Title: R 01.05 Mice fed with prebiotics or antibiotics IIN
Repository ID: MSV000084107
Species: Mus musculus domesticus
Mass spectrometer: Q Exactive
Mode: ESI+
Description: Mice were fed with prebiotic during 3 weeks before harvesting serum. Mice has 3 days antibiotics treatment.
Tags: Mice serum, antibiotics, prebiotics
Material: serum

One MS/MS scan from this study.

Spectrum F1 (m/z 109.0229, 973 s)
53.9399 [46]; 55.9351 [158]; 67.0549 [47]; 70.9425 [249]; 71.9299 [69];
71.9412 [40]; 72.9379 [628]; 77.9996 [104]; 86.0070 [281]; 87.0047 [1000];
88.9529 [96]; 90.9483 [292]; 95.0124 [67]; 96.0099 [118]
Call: Reads as inorganic or metal-containing ion. This scan alone may not settle the call.
